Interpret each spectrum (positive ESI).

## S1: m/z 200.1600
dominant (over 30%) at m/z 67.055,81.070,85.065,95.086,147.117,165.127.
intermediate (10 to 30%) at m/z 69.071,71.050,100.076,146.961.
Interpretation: No formula scored well. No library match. Elutes at 735 s.

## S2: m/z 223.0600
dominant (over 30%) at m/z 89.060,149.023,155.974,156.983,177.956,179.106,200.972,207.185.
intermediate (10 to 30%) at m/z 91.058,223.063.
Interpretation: Ion formula probably C11H11O5+. Much of the strong signal is not assigned to this ion. Elutes at 735 s.

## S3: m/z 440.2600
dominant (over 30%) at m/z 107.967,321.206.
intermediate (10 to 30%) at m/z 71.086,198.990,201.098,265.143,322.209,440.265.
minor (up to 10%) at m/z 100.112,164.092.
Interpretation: By mass alone: 100.112 C6H14N+, 71.086 C5H11+. No formula scored well. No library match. Elutes at 735 s.

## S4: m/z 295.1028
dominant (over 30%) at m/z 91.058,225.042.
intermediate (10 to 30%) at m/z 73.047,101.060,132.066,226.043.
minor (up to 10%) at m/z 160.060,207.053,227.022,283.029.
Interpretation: By mass alone: 132.066 C5H10NO3+, 101.060 C5H9O2+. No formula scored well. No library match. Elutes at 736 s.

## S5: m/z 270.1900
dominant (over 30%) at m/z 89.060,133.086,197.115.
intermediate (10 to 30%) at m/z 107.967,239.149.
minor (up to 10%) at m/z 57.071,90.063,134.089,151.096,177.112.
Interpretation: Tentatively 2,5,8,11,14-Pentaoxahexadecan-16-ol, COCCOCCOCCOCCOCCO or a related isomer (C11H24O6, [M+NH4]+). Class: Organooxygen compounds. Elutes at 737 s.
Annotated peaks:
177.112 = C8H17O4+ (loss of C3H11NO2)
151.096 = C6H15O4+
133.086 = C6H13O3+
89.060 = C4H9O2+
57.071 = C4H9+
Chance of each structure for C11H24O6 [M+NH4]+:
2,5,8,11,14-Pentaoxahexadecan-16-ol, COCCOCCOCCOCCOCCO (30%)
something else (70%)

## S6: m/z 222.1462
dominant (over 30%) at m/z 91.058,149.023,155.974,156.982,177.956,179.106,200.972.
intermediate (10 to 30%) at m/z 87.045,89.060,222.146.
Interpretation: Ion formula probably C11H21NNaO2+. Another ion of the same compound would help confirm this. Much of the strong signal is not assigned to this ion. Elutes at 738 s.

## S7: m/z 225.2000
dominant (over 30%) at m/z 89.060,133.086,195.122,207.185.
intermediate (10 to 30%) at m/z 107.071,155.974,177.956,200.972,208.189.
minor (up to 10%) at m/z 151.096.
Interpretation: No formula scored well. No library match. Elutes at 746 s.

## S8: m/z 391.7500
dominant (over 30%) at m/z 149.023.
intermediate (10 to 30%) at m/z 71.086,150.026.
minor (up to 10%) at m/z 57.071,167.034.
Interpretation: By mass alone: 71.086 C5H11+, 57.071 C4H9+. No formula scored well. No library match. Elutes at 747 s.

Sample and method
Organism: Theonella swinhoei
Instrument: Q Exactive
Preparation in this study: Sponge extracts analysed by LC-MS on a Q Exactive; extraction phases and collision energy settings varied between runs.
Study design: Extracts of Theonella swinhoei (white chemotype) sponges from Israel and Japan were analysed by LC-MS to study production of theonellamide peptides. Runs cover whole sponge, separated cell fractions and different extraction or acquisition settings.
Project: Theonella swinhoei (white chemotype)
